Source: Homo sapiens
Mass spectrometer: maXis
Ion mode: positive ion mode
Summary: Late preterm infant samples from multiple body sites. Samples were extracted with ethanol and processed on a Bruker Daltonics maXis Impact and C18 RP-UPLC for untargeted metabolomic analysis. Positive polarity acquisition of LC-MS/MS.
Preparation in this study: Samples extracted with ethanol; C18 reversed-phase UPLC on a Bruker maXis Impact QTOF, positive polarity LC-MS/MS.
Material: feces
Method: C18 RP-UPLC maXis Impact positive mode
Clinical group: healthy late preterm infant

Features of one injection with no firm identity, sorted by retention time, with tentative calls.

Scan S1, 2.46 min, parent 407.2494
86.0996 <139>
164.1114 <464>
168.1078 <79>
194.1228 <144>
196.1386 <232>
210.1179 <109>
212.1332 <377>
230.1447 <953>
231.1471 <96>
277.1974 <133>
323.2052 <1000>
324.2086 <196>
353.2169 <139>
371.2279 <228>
Mass differences fit 2 H2O to 371.2279, 3 H2O to 353.2169.

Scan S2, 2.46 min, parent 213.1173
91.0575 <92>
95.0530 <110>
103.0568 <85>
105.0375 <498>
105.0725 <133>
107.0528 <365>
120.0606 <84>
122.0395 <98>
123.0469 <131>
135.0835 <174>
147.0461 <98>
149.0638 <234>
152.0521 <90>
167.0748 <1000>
Mass differences fit C2H6O to 167.0748.

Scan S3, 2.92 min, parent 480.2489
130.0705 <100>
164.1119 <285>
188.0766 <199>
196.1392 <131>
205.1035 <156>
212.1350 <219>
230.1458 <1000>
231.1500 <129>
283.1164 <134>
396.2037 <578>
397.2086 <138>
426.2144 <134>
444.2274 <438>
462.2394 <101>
Mass differences fit H2O to 462.2394, 2 H2O to 444.2274. Ranked ion formulas (unconfirmed): C28H32F2N3O2+ (score 0.12, explains 93%).

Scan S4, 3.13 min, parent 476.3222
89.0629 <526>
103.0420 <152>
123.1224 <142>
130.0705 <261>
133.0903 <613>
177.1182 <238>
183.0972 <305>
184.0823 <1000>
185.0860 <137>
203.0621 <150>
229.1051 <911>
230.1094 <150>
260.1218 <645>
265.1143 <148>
Unassigned.

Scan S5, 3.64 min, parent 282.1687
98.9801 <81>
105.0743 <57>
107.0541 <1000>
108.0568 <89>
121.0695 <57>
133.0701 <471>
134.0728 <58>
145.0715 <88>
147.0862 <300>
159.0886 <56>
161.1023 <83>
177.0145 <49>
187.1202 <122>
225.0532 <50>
Tentative composition C15H24NO4+. Some main peaks are unassigned, so the spectrum may be mixed.

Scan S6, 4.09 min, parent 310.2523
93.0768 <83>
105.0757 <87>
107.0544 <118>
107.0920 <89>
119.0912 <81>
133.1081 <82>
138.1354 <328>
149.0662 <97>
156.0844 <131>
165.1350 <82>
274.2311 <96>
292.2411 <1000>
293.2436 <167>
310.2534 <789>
Mass differences fit H2O to 292.2411.

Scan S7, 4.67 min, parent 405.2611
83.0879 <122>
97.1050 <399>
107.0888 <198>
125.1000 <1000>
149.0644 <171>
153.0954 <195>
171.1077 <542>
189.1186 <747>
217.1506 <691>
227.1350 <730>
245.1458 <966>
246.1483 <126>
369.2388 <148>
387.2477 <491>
Unassigned.

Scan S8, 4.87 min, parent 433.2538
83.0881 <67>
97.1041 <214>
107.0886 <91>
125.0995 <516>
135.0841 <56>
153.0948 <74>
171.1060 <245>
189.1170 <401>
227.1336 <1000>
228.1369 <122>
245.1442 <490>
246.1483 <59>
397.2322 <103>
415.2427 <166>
Mass differences fit H2O to 415.2427, 2 H2O to 397.2322.

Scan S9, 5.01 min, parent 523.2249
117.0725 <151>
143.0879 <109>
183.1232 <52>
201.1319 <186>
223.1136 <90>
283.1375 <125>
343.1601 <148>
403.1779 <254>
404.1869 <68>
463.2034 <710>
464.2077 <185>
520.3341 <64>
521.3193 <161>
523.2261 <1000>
Mass differences fit C2H4O2 to 463.2034, C6H12O6 to 343.1601.

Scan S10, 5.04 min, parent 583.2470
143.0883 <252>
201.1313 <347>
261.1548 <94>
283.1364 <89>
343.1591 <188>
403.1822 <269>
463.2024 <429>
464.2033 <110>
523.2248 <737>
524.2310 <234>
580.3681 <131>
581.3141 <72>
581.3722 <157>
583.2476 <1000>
Mass differences fit C2H4O2 to 523.2248, C6H12O6 to 403.1822.

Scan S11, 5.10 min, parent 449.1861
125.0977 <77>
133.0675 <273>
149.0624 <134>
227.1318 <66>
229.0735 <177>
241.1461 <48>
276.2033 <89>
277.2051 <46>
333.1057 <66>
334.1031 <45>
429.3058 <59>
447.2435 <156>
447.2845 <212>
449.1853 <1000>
Unknown.

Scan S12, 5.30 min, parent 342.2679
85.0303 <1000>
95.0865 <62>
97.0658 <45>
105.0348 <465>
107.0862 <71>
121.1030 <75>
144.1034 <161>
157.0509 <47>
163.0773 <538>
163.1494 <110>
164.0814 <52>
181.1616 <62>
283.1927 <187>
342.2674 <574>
Fragments with one fitting formula: 163.1494 C12H19+, 107.0862 C8H11+, 95.0865 C7H11+.

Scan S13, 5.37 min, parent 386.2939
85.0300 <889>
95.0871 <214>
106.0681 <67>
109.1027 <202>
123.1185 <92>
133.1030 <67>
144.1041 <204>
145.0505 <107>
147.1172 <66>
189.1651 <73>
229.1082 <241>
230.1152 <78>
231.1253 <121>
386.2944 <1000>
Fragments with one fitting formula: 147.1172 C11H15+.

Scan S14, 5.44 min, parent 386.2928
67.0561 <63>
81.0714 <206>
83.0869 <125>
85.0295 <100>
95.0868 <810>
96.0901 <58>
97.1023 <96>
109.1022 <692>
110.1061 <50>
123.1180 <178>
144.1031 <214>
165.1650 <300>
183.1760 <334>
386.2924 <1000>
C21H40NO5+; most likely C21H39NO5 as [M+H]+. No structure assigned.
Peak assignments: 85.0295: C4H5O2+; 95.0868: C7H11+; 97.1023: C7H13+; 109.1022: C8H13+; 123.1180: C9H15+; 144.1031: C7H14NO2+; 165.1650: C12H21+; 183.1760: C12H23O+; 386.2924: C21H40NO5+ (precursor)

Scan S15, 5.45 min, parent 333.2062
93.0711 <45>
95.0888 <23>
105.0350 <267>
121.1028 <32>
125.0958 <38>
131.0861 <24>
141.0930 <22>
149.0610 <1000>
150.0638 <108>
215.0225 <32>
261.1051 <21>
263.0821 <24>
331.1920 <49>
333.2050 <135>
C20H29O4+; most likely C20H28O4 as [M+H]+. No structure assigned. This scan alone may not settle the call.
Peak assignments: 93.0711: C7H9+; 149.0610: C9H9O2+; 333.2050: C20H29O4+ (precursor)

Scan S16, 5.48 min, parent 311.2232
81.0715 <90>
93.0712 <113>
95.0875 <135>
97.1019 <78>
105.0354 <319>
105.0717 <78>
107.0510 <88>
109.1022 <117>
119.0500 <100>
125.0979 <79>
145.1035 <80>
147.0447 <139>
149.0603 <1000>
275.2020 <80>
C18H31O4+; most likely C18H30O4 as [M+H]+. No structure assigned.
Chance of each structure for C18H30O4 [M+H]+: Sterebin A, CC(=O)C=CC1C(C)(O)C(O)C(O)C2C(C)(C)CCCC21C (0.26); not listed (0.74)
Peak assignments: 93.0712: C7H9+; 97.1019: C7H13+; 109.1022: C8H13+; 119.0500: C8H7O+; 147.0447: C9H7O2+; 149.0603: C9H9O2+; 275.2020: C18H27O2+

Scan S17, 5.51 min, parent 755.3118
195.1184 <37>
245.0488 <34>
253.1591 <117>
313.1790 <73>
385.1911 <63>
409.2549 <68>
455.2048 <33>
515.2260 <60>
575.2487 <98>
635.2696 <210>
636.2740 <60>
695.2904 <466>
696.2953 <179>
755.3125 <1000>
Tentative composition C34H52NaO17+.
Peak assignments: 195.1184: C15H15+; 253.1591: C18H21O+; 313.1790: C18H26NaO3+; 409.2549: C30H33O+; 455.2048: C24H32NaO7+; 515.2260: C26H36NaO9+; 575.2487: C28H40NaO11+; 695.2904: C32H48NaO15+; 755.3125: C34H52NaO17+ (precursor)

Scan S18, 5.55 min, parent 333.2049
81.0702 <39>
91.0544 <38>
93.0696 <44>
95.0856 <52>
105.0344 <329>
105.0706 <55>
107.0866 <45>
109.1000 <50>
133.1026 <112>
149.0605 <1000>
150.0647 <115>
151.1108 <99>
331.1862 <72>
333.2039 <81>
Tentative composition C20H29O4+. This scan alone may not settle the call.
Peak assignments: 93.0696: C7H9+; 95.0856: C7H11+; 105.0344: C7H5O+; 105.0706: C8H9+; 107.0866: C8H11+; 133.1026: C10H13+; 149.0605: C9H9O2+; 333.2039: C20H29O4+ (precursor)

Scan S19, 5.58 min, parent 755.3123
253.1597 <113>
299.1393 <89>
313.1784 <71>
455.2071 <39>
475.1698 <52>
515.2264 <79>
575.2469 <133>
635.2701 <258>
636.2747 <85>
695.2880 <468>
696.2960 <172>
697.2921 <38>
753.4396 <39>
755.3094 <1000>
Tentative composition C34H52NaO17+.
Peak assignments: 253.1597: C18H21O+; 313.1784: C18H26NaO3+; 455.2071: C24H32NaO7+; 475.1698: C17H31O15+; 515.2264: C26H36NaO9+; 575.2469: C28H40NaO11+; 695.2880: C32H48NaO15+; 696.2960: C32H49NaO15+•; 755.3094: C34H52NaO17+ (precursor)

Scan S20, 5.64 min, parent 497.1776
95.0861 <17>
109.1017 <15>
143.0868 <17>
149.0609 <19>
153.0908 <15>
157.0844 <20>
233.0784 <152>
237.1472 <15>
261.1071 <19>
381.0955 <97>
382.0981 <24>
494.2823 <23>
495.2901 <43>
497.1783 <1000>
C25H30NaO9+; most likely C25H30O9 as [M+Na]+. No structure assigned. Likely class: Benzene and substituted derivatives. This scan alone may not settle the call.
Peak assignments: 95.0861: C7H11+; 109.1017: C8H13+; 143.0868: C11H11+; 149.0609: C9H9O2+; 153.0908: C9H13O2+; 157.0844: C6H14NaO3+; 233.0784: C11H14NaO4+; 237.1472: C12H22NaO3+; 381.0955: C19H18NaO7+; 497.1783: C25H30NaO9+ (precursor)

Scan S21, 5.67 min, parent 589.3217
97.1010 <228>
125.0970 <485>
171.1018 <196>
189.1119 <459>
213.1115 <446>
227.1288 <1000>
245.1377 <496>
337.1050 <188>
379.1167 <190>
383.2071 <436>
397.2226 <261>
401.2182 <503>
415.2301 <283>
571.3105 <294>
Tentative composition C29H49O12+.
Peak assignments: 97.1010: C7H13+; 125.0970: C8H13O+; 171.1018: C9H15O3+; 189.1119: C9H17O4+; 227.1288: C12H19O4+; 383.2071: C20H31O7+; 397.2226: C21H33O7+; 401.2182: C20H33O8+; 571.3105: C29H47O11+

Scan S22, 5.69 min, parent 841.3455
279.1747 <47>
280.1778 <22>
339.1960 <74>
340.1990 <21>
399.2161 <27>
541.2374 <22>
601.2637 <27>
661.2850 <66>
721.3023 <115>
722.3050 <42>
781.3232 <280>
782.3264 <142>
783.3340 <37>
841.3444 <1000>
Mass differences fit C2H4O2 to 781.3232, C6H12O6 to 661.2850.

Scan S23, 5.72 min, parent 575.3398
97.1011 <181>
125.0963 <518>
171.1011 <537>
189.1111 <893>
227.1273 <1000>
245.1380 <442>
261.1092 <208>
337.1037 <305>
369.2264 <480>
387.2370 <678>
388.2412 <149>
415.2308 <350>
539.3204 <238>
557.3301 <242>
Tentative composition C29H51O11+.
Peak assignments: 97.1011: C7H13+; 125.0963: C8H13O+; 227.1273: C12H19O4+; 245.1380: C12H21O5+; 369.2264: C20H33O6+; 387.2370: C20H35O7+; 539.3204: C29H47O9+

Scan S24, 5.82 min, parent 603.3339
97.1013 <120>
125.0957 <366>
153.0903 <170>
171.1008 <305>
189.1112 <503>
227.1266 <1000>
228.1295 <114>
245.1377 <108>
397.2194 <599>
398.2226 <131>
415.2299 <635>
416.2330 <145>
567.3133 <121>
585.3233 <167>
Mass differences fit H2O to 585.3233, 2 H2O to 567.3133. Fragments with one fitting formula: 97.1013 C7H13+.

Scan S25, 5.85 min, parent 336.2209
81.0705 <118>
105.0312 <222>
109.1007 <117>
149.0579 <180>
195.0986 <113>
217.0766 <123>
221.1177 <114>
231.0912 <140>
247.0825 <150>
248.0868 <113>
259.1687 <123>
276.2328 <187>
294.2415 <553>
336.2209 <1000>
Fragments with one fitting formula: 109.1007 C8H13+, 81.0705 C6H9+.

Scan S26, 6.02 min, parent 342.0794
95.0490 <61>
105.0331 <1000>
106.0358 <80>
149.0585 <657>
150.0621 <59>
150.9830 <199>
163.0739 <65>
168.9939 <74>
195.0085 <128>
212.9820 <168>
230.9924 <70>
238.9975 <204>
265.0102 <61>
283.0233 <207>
Likely calcium adduct ion: CaC17H19N2OCl+.

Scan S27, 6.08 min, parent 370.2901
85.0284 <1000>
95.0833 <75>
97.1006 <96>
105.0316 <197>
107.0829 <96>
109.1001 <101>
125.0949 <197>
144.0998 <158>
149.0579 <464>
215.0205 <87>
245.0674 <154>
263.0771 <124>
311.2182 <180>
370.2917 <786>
Mass differences fit C3H9N to 311.2182. Fragments with one fitting formula: 97.1006 C7H13+, 85.0284 C4H5O2+.

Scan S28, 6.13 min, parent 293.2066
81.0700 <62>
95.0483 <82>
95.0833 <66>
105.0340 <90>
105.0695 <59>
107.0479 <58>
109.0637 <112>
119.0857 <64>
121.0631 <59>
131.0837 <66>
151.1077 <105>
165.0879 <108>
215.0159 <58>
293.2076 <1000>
Fragments with one fitting formula: 151.1077 C5H15N2O3+, 119.0857 C9H11+, 81.0700 C6H9+.

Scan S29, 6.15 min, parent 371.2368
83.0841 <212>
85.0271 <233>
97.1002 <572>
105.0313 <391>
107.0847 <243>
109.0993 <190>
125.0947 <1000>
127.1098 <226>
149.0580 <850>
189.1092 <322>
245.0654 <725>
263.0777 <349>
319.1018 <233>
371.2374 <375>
No confident match or formula.
